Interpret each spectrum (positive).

{"Title": 1, "PrecMz": 551.3551, "PrecursorCharge": "1+", "mz_array": [95.0853, 121.0647, 139.0752, 167.0699, 185.0809, 268.2621, 282.2792, 296.2938, 310.3088, 362.0273, 439.2310, 491.3344, 510.5520, 551.3548], "intensity_array": [2, 2, 8, 10, 34, 3, 7, 10, 3, 2, 3, 9, 7, 100], "ion": ["C7H11+", "C8H9O+", "C8H11O2+", "C9H11O3+", "C9H13O4+", "", "", "", "", "", "C21H36NaO8+", "C27H48NaO6+", "", "precursor"]}
Interpretation: Ion C29H52NaO8+, likely [M+Na]+ of C29H52O8; structure open. A better scan would help confirm this. RT 5.8 min.

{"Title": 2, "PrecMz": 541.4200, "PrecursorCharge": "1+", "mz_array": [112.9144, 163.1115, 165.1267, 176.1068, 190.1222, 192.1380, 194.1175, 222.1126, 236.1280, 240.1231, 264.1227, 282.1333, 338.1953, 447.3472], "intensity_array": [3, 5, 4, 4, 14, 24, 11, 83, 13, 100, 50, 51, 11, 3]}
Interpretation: Formula candidates: C30H57N2O6+, score 0.21. RT 5.8 min.

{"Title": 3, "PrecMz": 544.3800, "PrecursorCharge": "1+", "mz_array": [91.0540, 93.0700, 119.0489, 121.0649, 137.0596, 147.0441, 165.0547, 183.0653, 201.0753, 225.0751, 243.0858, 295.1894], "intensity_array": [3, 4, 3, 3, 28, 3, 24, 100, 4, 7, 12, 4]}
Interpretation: Formula candidates: C29H55NO6P+, score 0.08. RT 5.9 min.

{"Title": 4, "PrecMz": 646.4325, "PrecursorCharge": "1+", "mz_array": [216.1383, 225.1122, 234.1499, 244.1330, 257.1022, 262.1435, 280.1522, 285.1325, 397.2585, 414.2619, 474.2840, 526.3898, 586.4073, 646.4296], "intensity_array": [9, 10, 8, 3, 3, 8, 15, 4, 2, 4, 10, 4, 17, 100], "ion": ["C14H18NO+", "C12H17O4+", "C14H20NO2+", "C15H18NO2+", "C12H17O6+", "C15H20NO3+", "C13H23NNaO4+", "", "", "C23H37NNaO4+", "C25H41NNaO6+", "", "C33H57NNaO6+", "precursor"]}
Interpretation: Ion C35H61NNaO8+, likely [M+Na]+ of C35H61NO8; structure open. A better scan would help confirm this. RT 5.9 min.

{"Title": 5, "PrecMz": 515.3286, "PrecursorCharge": "1+", "mz_array": [87.9331, 89.0595, 197.0363, 198.8292, 211.1151, 291.0766, 347.1407, 403.2038, 459.2669, 515.3314], "intensity_array": [4, 4, 7, 5, 4, 39, 55, 100, 49, 10], "ion": ["", "", "C9H10O3P+", "", "", "C15H16O4P+", "C19H24O4P+", "C23H32O4P+", "C27H40O4P+", "precursor"]}
Interpretation: Ion C31H48O4P+, likely [M+H]+ of C31H47O4P; structure open. RT 5.9 min.

{"Title": 6, "PrecMz": 560.3928, "PrecursorCharge": "1+", "mz_array": [153.0907, 163.1116, 190.1225, 199.0968, 208.1332, 213.0765, 236.1282, 254.1384, 276.1210, 305.1716, 388.2466, 448.2663, 500.3711, 560.3925], "intensity_array": [4, 4, 7, 10, 5, 3, 7, 15, 3, 6, 14, 7, 18, 100], "ion": ["C9H13O2+", "C11H15O+", "C12H16NO+", "C10H15O4+", "C12H18NO2+", "C10H13O5+", "C13H18NO3+", "C13H20NO4+", "C13H19NNaO4+", "C16H26NaO4+", "C21H35NNaO4+", "C23H39NNaO6+", "C29H51NNaO4+", "precursor"]}
Interpretation: Ion C31H55NNaO6+, likely [M+Na]+ of C31H55NO6; structure open. This ion alone may not settle the call. RT 5.9 min.

{"Title": 7, "PrecMz": 641.4722, "PrecursorCharge": "1+", "mz_array": [174.1283, 188.1434, 216.1385, 217.1229, 234.1489, 235.1328, 244.1336, 262.1433, 280.1537, 298.1641, 322.1648, 340.1742, 410.2887, 477.3195], "intensity_array": [13, 10, 31, 12, 33, 18, 17, 38, 100, 60, 40, 23, 13, 23], "ion": ["C12H16N+", "C13H18N+", "C14H18NO+", "C14H17O2+", "C14H20NO2+", "C14H19O3+", "C15H18NO2+", "C15H20NO3+", "C15H22NO4+", "C15H24NO5+", "C17H24NO5+", "C17H26NO6+", "C23H40NO5+", "C23H45N2O8+"]}
Interpretation: Best ion formula, uncertain: C35H65N2O8+. This ion alone may not settle the call. RT 5.9 min.

{"Title": 8, "PrecMz": 722.5330, "PrecursorCharge": "1+", "mz_array": [113.0280, 228.7797, 250.2470, 288.1968, 315.2060, 343.2017, 361.2125, 379.2244, 460.9021], "intensity_array": [5, 6, 6, 9, 14, 31, 100, 8, 6], "ion": ["", "", "", "C18H26NO2+", "", "C18H32O4P+", "C18H34O5P+", "C18H36O6P+", ""]}
Interpretation: Best ion formula, uncertain: C38H77NO9P+. This ion alone may not settle the call. RT 5.9 min.

{"Title": 9, "PrecMz": 555.4368, "PrecursorCharge": "1+", "mz_array": [107.0490, 121.1012, 145.1011, 162.1277, 163.1118, 181.1224, 190.1227, 191.1067, 208.1333, 209.1173, 218.1178, 236.1281, 254.1385, 366.2640], "intensity_array": [5, 3, 3, 6, 12, 6, 25, 5, 15, 7, 7, 100, 99, 10], "ion": ["C7H7O+", "", "", "C11H16N+", "C11H15O+", "C11H17O2+", "C12H16NO+", "C12H15O2+", "C12H18NO2+", "C12H17O3+", "C13H16NO2+", "C13H18NO3+", "C13H20NO4+", "C21H36NO4+"]}
Interpretation: Best ion formula, uncertain: C31H59N2O6+. RT 5.9 min.

{"Title": 10, "PrecMz": 637.4800, "PrecursorCharge": "1+", "mz_array": [139.1228, 223.1441, 251.1388, 269.1491, 311.1597, 335.1963, 335.2674, 353.2071, 363.2639, 381.2751, 423.2846, 465.3324, 577.4584, 637.4764], "intensity_array": [19, 69, 25, 100, 29, 18, 21, 54, 38, 55, 27, 57, 51, 26], "ion": ["C8H15N2+", "C12H19N2O2+", "C13H19N2O3+", "C13H21N2O4+", "C15H23N2O5+", "C18H27N2O4+", "", "C18H29N2O5+", "C21H35N2O3+", "C21H37N2O4+", "C23H39N2O5+", "C26H45N2O5+", "C34H61N2O5+", "precursor"]}
Interpretation: Ion C36H65N2O7+, likely [M+H]+ of C36H64N2O7; structure open. This ion alone may not settle the call. RT 5.9 min.

{"Title": 11, "PrecMz": 659.4618, "PrecursorCharge": "1+", "mz_array": [189.2091, 223.1445, 269.1484, 335.2707, 353.2062, 381.2739, 465.3333, 577.4559, 599.4388, 659.4586], "intensity_array": [5, 26, 26, 5, 8, 8, 5, 8, 42, 100], "ion": ["", "", "", "", "", "", "", "", "C34H60N2NaO5+", "precursor"]}
Interpretation: Ion C36H64N2NaO7+, likely [M+Na]+ of C36H64N2O7; structure open. RT 5.9 min.

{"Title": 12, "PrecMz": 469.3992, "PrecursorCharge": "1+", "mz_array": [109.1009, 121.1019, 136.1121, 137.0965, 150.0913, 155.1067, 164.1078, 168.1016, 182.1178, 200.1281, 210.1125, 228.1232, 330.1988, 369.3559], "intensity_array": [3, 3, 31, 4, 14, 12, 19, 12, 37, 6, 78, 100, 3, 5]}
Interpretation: Formula candidates: C27H53N2O4+, score 0.78. Top candidate: [M+H]+ of C27H52N2O4. Under C27H53N2O4+: fragments: 228.1232 C11H18NO4+, 210.1125 C11H16NO3+, 200.1281 C10H18NO3+, 182.1178 C10H16NO2+, 168.1016 C9H14NO2+, 164.1078 C10H14NO+, 155.1067 C9H15O2+, 150.0913 C9H12NO+, 136.1121 C9H14N+. RT 5.9 min.

{"Title": 13, "PrecMz": 520.3530, "PrecursorCharge": "1+", "mz_array": [75.0833, 251.0460, 307.1087, 335.7549, 363.1724, 391.1280, 419.2336, 450.1385, 475.2964], "intensity_array": [6, 47, 63, 6, 100, 6, 35, 7, 13], "ion": ["", "C12H12O4P+", "C16H20O4P+", "", "C20H28O4P+", "", "C24H36O4P+", "", "C28H44O4P+"]}
Interpretation: Tentatively bis(2,4-ditert-butylphenyl) ethyl phosphate, CCOP(=O)(Oc1ccc(C(C)(C)C)cc1C(C)(C)C)Oc1ccc(C(C)(C)C)cc1C(C)(C)C (C30H47O4P, [M+NH4]+). RT 5.9 min.
Possible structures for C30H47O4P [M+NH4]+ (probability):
bis(2,4-ditert-butylphenyl) ethyl phosphate, CCOP(=O)(Oc1ccc(C(C)(C)C)cc1C(C)(C)C)Oc1ccc(C(C)(C)C)cc1C(C)(C)C: 64%
something else: 36%

{"Title": 14, "PrecMz": 647.4110, "PrecursorCharge": "1+", "mz_array": [88.9080, 175.1116, 189.1282, 217.1212, 235.1325, 263.1274, 281.1379, 386.2731, 475.2655, 497.8430, 562.3765, 587.3869, 643.2254, 647.4134], "intensity_array": [2, 2, 3, 3, 36, 20, 12, 2, 7, 2, 2, 3, 2, 100], "ion": ["", "C12H15O+", "C13H17O+", "", "C14H19O3+", "C15H19O4+", "C15H21O5+", "", "C25H40NaO7+", "", "", "", "", "precursor"]}
Interpretation: Best ion formula, uncertain: C35H60NaO9+. RT 6.0 min.

{"Title": 15, "PrecMz": 934.6406, "PrecursorCharge": "1+", "mz_array": [83.0493, 107.0491, 149.0597, 163.1118, 219.1744, 415.1751, 471.2375, 527.3000, 563.2278, 581.2373, 619.2903, 637.3010, 675.3525, 731.4148], "intensity_array": [19, 22, 17, 41, 45, 100, 70, 69, 27, 23, 19, 16, 19, 16], "ion": ["C5H7O+", "C7H7O+ hydroxybenzyl", "C9H9O2+", "C11H15O+", "C15H23O+ (piece *Cc1cc(C(C)(C)C)c(O)c(C(C)(C)C)c1)", "C23H27O7+", "C27H35O7+", "C31H43O7+", "", "C32H37O10+", "", "C36H45O10+", "", ""]}
Interpretation: Likely CC(C)(C)c1cc(CCC(=O)OCC(CO)(COC(=O)CCc2cc(C(C)(C)C)c(O)c(C(C)(C)C)c2)COC(=O)CCc2cc(C(C)(C)C)c(O)c(C(C)(C)C)c2)cc(C(C)(C)C)c1O (C56H84O10, [M+NH4]+). RT 6.0 min.
Possible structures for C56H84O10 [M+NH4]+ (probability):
CC(C)(C)c1cc(CCC(=O)OCC(CO)(COC(=O)CCc2cc(C(C)(C)C)c(O)c(C(C)(C)C)c2)COC(=O)CCc2cc(C(C)(C)C)c(O)c(C(C)(C)C)c2)cc(C(C)(C)C)c1O: 75%
something else: 25%

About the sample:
Instrument: Q-Exactive
Run type: blank
Data set: Corn Time Laps II
Tags: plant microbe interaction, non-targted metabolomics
